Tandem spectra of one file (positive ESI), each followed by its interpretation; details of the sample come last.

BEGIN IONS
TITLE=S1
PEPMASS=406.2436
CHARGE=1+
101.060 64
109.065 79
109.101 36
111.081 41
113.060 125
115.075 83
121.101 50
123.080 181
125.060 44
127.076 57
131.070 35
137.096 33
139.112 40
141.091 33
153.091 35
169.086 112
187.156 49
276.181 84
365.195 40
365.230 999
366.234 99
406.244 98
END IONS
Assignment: Tentative composition C19H36NO8+. This scan alone may not settle the call. Much of the strong signal is not assigned to this ion. Retention 6.8 min.

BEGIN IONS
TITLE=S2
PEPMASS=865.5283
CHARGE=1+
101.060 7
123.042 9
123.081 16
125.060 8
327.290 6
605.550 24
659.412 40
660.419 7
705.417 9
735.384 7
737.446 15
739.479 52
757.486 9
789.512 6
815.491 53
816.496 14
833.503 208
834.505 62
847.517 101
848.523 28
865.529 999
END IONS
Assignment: Mass differences fit H2O to 847.517, CH4O to 833.503. Low-mass fragments fit 123.081 C8H11O+. No confident formula. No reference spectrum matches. Retention 8.0 min.

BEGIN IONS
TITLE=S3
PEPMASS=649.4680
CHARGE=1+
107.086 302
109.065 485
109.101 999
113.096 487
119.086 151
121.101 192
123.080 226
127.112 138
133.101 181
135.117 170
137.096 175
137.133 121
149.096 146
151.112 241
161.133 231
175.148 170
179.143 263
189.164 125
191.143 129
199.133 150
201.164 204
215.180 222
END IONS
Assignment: Tentative composition C38H65O8+. Retention 6.9 min.
Assigned peaks: 107.086 C8H11+; 109.065 C7H9O+; 109.101 C8H13+; 113.096 C7H13O+; 119.086 C9H11+; 121.101 C9H13+; 123.080 C8H11O+; 127.112 C8H15O+; 133.101 C10H13+; 135.117 C10H15+; 137.096 C9H13O+; 137.133 C10H17+; 149.096 C10H13O+; 151.112 C10H15O+; 161.133 C12H17+; 175.148 C13H19+; 179.143 C12H19O+; 189.164 C14H21+; 191.143 C13H19O+; 199.133 C11H19O3+; 201.164 C15H21+; 215.180 C16H23+

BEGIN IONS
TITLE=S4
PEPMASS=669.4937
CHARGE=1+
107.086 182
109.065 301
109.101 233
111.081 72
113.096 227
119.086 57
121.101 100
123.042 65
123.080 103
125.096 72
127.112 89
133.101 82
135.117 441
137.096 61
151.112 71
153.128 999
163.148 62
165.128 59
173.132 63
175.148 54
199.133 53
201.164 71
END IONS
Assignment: Tentative formulas, best first: C38H69O9+ (97% of fragment height). If right, neutral C38H68O9, [M+H]+. Assuming C38H69O9+: main product ions: 201.164 C15H21+, 199.133 C11H19O3+, 175.148 C13H19+, 173.132 C13H17+, 165.128 C11H17O+, 163.148 C12H19+, 153.128 C10H17O+, 151.112 C10H15O+, 137.096 C9H13O+, 135.117 C10H15+, 133.101 C10H13+, 127.112 C8H15O+, 125.096 C8H13O+, 123.080 C8H11O+, 121.101 C9H13+, 119.086 C9H11+, 113.096 C7H13O+, 111.081 C7H11O+, 109.101 C8H13+, 109.065 C7H9O+, 107.086 C8H11+. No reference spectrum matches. Retention 7.1 min.

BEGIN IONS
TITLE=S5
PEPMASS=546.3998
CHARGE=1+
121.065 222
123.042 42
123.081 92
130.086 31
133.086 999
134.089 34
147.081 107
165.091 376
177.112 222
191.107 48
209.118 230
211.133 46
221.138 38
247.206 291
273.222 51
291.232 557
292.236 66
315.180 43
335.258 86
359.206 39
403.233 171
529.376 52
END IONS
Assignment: [M+NH4]+ of C29H52O8; a weak lead is CCCCCCCCCc1ccc(OCCOCCOCCOCCOCCOCCOCCO)cc1 or something close to it. Retention 7.7 min.
Assigned peaks: 121.065 C8H9O+; 123.081 C8H11O+; 147.081 C10H11O+; 165.091 C10H13O2+; 191.107 C12H15O2+; 209.118 C12H17O3+; 211.133 C12H19O3+; 247.206 C17H27O+; 273.222 C19H29O+; 291.232 C19H31O2+; 315.180 C16H27O6+; 403.233 C20H35O8+ (loss of C9H21N); 529.376 C29H53O8+ (loss of NH3)
Structure candidates for C29H52O8 [M+NH4]+, most likely first: CCCCCCCCCc1ccc(OCCOCCOCCOCCOCCOCCOCCO)cc1 0.21; CCCCCCC(C)(C)c1ccc(OCCOCCOCCOCCOCCOCCOCCO)cc1 0.17; none of these 0.62

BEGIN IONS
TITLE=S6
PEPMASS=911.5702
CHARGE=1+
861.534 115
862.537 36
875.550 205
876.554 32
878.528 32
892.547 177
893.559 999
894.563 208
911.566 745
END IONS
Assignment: Tentative composition C47H84NaO15+. This ion alone may not settle the call. Retention 8.4 min.
Assigned peaks: 893.559 C47H82NaO14+ (loss of H2O); 911.566 precursor

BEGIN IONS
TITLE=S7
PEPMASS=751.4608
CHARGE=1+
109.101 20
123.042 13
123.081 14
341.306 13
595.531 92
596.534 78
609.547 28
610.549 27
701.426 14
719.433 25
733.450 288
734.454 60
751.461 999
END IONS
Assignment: Mass differences fit H2O to 733.450. Low-mass fragments fit 109.101 C8H13+. No confident formula. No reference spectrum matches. Retention 7.9 min.

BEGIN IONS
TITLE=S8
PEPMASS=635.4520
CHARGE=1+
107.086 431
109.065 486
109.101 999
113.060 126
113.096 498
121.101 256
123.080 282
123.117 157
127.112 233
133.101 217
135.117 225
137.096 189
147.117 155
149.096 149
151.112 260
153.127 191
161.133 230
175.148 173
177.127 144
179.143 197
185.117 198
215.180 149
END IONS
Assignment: Tentative formulas, best first: C37H63O8+ (100% of fragment height). If right, neutral C37H62O8, [M+H]+. Assuming C37H63O8+: fragments: 215.180 C16H23+, 185.117 C10H17O3+, 179.143 C12H19O+, 177.127 C12H17O+, 175.148 C13H19+, 161.133 C12H17+, 153.127 C10H17O+, 151.112 C10H15O+, 149.096 C10H13O+, 147.117 C11H15+, 137.096 C9H13O+, 135.117 C10H15+, 133.101 C10H13+, 127.112 C8H15O+, 123.117 C9H15+, 123.080 C8H11O+, 121.101 C9H13+, 113.096 C7H13O+, 113.060 C6H9O2+, 109.101 C8H13+, 109.065 C7H9O+, 107.086 C8H11+. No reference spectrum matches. Retention 7.4 min.

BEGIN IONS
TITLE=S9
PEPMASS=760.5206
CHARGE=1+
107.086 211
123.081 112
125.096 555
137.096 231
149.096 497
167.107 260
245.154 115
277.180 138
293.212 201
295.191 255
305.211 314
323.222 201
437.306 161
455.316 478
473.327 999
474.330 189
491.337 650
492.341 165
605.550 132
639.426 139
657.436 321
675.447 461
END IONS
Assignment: Low-mass fragments fit 149.096 C10H13O+, 137.096 C9H13O+, 125.096 C8H13O+, 123.081 C8H11O+, 107.086 C8H11+. No confident formula. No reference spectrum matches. Retention 8.1 min.

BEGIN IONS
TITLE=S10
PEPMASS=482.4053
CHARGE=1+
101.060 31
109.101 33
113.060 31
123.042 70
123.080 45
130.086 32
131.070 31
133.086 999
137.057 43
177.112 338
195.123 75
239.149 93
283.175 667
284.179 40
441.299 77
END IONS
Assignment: C25H56NO7+; most likely C25H52O7 as [M+NH4]+. No structure assigned. Class: Organooxygen compounds. Retention 8.0 min.
Assigned peaks: 123.080 C8H11O+; 195.123 C8H19O5+; 239.149 C10H23O6+; 283.175 C12H27O7+ (loss of C13H29N)
Structure candidates for C25H52O7 [M+NH4]+, most likely first: CCCCCCCCCCCCCOCCOCCOCCOCCOCCOCCO 0.24; CCCCCCCCCCCC(C)OCCOCCOCCOCCOCCOCCO (in silico) 0.08; none of these 0.68

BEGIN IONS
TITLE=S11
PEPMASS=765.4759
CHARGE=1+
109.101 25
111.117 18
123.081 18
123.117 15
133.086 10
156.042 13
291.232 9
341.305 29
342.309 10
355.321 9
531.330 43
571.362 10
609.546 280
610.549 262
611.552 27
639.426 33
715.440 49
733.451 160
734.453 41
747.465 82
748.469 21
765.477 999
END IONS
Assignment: Mass differences fit H2O to 747.465, CH4O to 733.451. Low-mass fragments fit 123.117 C9H15+, 123.081 C8H11O+, 111.117 C8H15+, 109.101 C8H13+. No confident formula. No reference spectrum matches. Retention 7.7 min.

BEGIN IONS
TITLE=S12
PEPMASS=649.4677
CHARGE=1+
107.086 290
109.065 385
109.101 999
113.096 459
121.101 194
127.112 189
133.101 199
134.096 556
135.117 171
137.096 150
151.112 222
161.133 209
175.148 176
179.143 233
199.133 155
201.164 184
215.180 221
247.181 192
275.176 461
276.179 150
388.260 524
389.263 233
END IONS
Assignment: Tentative composition C38H65O8+. Retention 7.5 min.
Assigned peaks: 107.086 C8H11+; 109.065 C7H9O+; 109.101 C8H13+; 113.096 C7H13O+; 121.101 C9H13+; 127.112 C8H15O+; 133.101 C10H13+; 135.117 C10H15+; 137.096 C9H13O+; 151.112 C10H15O+; 161.133 C12H17+; 175.148 C13H19+; 179.143 C12H19O+; 199.133 C11H19O3+; 201.164 C15H21+; 215.180 C16H23+; 388.260 C24H36O4+•

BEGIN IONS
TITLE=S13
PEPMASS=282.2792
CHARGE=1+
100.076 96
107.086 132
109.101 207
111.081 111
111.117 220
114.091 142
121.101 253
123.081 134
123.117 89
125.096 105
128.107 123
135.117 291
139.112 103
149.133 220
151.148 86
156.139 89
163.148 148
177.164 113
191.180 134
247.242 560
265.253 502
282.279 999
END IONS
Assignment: Tentatively the lipid FA 18:1 amide (C18H35NO, [M+H]+). Retention 8.3 min.
Assigned peaks: 100.076 C5H10NO+ (loss of C13H26); 107.086 C8H11+ (loss of C10H25NO); 109.101 C8H13+ (loss of C10H23NO); 111.081 C7H11O+ (loss of C11H25N); 111.117 C8H15+ (loss of C10H21NO); 114.091 C6H12NO+ (loss of C12H24); 121.101 C9H13+ (loss of C9H23NO); 123.081 C8H11O+ (loss of C10H25N); 123.117 C9H15+ (loss of C9H21NO); 125.096 C8H13O+ (loss of C10H23N); 128.107 C7H14NO+ (loss of C11H22); 135.117 C10H15+ (loss of C8H21NO); 139.112 C9H15O+ (loss of C9H21N); 149.133 C11H17+ (loss of C7H19NO); 151.148 C11H19+ (loss of C7H17NO); 156.139 C9H18NO+ (loss of C9H18); 247.242 C18H31+ (loss of H2O + NH3); 265.253 C18H33O+ (loss of NH3); 282.279 precursor

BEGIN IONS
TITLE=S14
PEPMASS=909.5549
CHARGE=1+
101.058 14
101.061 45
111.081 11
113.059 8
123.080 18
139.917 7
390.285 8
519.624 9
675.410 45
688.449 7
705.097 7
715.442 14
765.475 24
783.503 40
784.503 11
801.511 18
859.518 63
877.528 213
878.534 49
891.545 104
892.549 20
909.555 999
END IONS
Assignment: Mass differences fit H2O to 891.545, CH4O to 877.528. Low-mass fragments fit 111.081 C7H11O+. No confident formula. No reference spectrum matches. Retention 7.5 min.

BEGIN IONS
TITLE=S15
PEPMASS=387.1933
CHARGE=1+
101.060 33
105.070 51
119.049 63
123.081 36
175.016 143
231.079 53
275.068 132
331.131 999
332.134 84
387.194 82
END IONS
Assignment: Mass differences fit C4H8 to 331.131. Low-mass fragments fit 105.070 C8H9+. Tentative formulas, best first: C19H32O6P+ (90% of fragment height). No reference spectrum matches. Retention 6.4 min.

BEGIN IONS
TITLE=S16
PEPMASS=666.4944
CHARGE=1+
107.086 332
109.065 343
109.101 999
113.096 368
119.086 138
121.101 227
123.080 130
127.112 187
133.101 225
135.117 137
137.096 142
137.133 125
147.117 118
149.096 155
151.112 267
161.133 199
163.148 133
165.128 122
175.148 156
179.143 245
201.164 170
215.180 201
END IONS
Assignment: C38H68NO8+; most likely C38H64O8 as [M+NH4]+. No structure assigned. Retention 7.5 min.
Assigned peaks: 107.086 C8H11+; 109.065 C7H9O+; 109.101 C8H13+; 113.096 C7H13O+; 119.086 C9H11+; 121.101 C9H13+; 123.080 C8H11O+; 127.112 C8H15O+; 133.101 C10H13+; 135.117 C10H15+; 137.096 C9H13O+; 137.133 C10H17+; 147.117 C11H15+; 149.096 C10H13O+; 151.112 C10H15O+; 161.133 C12H17+; 163.148 C12H19+; 165.128 C11H17O+; 175.148 C13H19+; 179.143 C12H19O+; 201.164 C15H21+; 215.180 C16H23+

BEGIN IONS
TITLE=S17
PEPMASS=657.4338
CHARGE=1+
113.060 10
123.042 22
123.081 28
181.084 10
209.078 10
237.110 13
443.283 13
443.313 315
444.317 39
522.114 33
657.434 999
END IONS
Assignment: Tentative composition C37H62NaO8+. Retention 7.4 min.
Assigned peaks: 123.042 C5H8NaO2+; 123.081 C8H11O+; 237.110 C11H18NaO4+; 657.434 precursor

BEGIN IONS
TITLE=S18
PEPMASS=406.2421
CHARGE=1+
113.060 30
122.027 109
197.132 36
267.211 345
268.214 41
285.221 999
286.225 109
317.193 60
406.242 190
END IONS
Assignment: Tentative composition C23H36NO3S+. Retention 5.5 min.
Assigned peaks: 122.027 C3H8NO2S+; 267.211 C20H27+ (loss of C3H9NO3S); 285.221 C20H29O+ (loss of C3H7NO2S); 317.193 C20H29OS+ (loss of C3H7NO2); 406.242 precursor

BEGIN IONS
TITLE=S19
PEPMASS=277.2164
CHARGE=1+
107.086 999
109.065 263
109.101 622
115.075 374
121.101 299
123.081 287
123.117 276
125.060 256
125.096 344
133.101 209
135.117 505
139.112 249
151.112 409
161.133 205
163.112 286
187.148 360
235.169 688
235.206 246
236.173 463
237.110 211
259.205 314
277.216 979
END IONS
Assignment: C18H29O2+; most likely C18H28O2 as [M+H]+. No structure assigned. Retention 7.3 min.
Assigned peaks: 107.086 C8H11+ (loss of C10H18O2); 109.065 C7H9O+ (loss of C11H20O); 109.101 C8H13+ (loss of C10H16O2); 115.075 C6H11O2+ (loss of C12H18); 121.101 C9H13+ (loss of C9H16O2); 123.081 C8H11O+ (loss of C10H18O); 123.117 C9H15+ (loss of C9H14O2); 125.060 C7H9O2+ (loss of C11H20); 125.096 C8H13O+ (loss of C10H16O); 133.101 C10H13+ (loss of C8H16O2); 135.117 C10H15+ (loss of C8H14O2); 139.112 C9H15O+ (loss of C9H14O); 151.112 C10H15O+ (loss of C8H14O); 161.133 C12H17+ (loss of C6H12O2); 163.112 C11H15O+ (loss of C7H14O); 187.148 C14H19+ (loss of C4H10O2); 235.169 C15H23O2+ (loss of C3H6); 235.206 C16H27O+ (loss of C2H2O); 259.205 C18H27O+ (loss of H2O); 277.216 precursor

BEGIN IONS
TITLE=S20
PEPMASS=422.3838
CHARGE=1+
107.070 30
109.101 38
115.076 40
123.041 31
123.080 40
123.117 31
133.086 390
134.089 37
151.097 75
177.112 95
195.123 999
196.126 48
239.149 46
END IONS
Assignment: C23H52NO5+; most likely C23H48O5 as [M+NH4]+. No structure assigned. Retention 8.1 min.
Assigned peaks: 115.076 C6H11O2+; 123.080 C8H11O+; 151.097 C6H15O4+; 195.123 C8H19O5+
Structure candidates for C23H48O5 [M+NH4]+, most likely first: 2-[2-[2-(2-pentadecoxyethoxy)ethoxy]ethoxy]ethanol, CCCCCCCCCCCCCCCOCCOCCOCCOCCO 0.48; none of these 0.52

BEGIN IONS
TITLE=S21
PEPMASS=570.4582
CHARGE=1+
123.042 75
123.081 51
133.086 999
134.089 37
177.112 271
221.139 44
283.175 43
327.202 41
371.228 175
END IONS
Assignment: C29H64NO9+; most likely C29H60O9 as [M+NH4]+. No structure assigned. Class: Organooxygen compounds. Retention 8.0 min.
Assigned peaks: 123.081 C8H11O+; 133.086 C6H13O3+; 177.112 C8H17O4+; 221.139 C10H21O5+; 283.175 C12H27O7+; 327.202 C14H31O8+; 371.228 C16H35O9+ (loss of C13H29N)
Structure candidates for C29H60O9 [M+NH4]+, most likely first: CCCCCCCCCCCC(C)OCCOCCOCCOCCOCCOCCOCCOCCO 0.27; CCCCCCCCCCCCCOCCOCCOCCOCCOCCOCCOCCOCCO 0.18; none of these 0.55

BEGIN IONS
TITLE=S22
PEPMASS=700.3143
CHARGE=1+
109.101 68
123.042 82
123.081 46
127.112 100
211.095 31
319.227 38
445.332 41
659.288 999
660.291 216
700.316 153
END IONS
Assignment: Low-mass fragments fit 127.112 C8H15O+, 109.101 C8H13+. No confident formula. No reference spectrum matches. Retention 8.3 min.

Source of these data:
Organism or sample type: Streptomyces sp.
MS platform: Q Exactive
This injection: time: 14 days; medium: ISP-2 agar; method: C18 reversed phase, positive mode DDA, Q Exactive; extract: methanol; material: culture extract
Dataset: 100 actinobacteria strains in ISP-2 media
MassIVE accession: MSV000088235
